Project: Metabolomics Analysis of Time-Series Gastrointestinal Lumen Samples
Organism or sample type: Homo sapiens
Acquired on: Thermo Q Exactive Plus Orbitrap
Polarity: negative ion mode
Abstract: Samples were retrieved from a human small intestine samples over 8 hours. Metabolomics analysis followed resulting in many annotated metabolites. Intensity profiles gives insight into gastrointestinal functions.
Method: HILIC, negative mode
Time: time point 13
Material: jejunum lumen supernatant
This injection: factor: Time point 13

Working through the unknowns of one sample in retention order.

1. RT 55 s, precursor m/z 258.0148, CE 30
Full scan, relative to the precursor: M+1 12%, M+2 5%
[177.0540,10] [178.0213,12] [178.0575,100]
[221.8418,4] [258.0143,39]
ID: The ion is C10H9O6S-. What was isolated is the M+1 isotope of that ion.

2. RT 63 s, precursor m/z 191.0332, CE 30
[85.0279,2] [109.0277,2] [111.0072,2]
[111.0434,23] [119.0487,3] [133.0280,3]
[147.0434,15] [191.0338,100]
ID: Best ion formula, uncertain: C10H7O4-. The spectrum may be mixed.

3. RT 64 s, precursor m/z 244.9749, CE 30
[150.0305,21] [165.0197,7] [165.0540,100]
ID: The ion is C8H5O7S-. This scan alone may not settle the call. Some main peaks are unassigned, so the spectrum may be mixed. The spectrum may be mixed.

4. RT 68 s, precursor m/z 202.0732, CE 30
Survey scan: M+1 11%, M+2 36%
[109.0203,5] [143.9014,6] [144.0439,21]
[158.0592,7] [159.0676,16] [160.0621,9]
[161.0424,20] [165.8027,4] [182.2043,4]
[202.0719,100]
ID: Neutral losses: C2H2O to 160.0621, HNCO to 159.0676.

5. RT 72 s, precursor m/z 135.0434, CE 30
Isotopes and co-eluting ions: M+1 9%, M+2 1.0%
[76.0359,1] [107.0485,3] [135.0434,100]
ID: Best ion formula, uncertain: C8H7O2-. May be an in-source fragment. Estimated probability 0.72.
Assigned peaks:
  107.0485: C7H7O-
  135.0434: precursor

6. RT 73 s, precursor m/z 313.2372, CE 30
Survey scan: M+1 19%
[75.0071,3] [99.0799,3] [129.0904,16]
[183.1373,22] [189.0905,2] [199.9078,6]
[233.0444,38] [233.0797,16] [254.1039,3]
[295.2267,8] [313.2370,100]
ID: The ion is C18H33O4-.

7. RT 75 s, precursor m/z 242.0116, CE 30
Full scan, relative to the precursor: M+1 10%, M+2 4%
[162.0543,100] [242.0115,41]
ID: C9H8NO5S-; most likely C9H9NO5S as [M-H]-. No structure assigned. Estimated probability 0.86.
Assigned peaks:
  162.0543: C9H8NO2-
  242.0115: precursor

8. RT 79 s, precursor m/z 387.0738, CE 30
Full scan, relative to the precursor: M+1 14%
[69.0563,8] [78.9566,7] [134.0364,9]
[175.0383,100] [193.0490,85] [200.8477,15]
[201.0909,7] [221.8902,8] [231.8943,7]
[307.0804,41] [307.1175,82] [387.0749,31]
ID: Neutral losses: SO3 to 307.1175. Candidate ion formulas, none certain: C16H19O9S-, score 0.43.
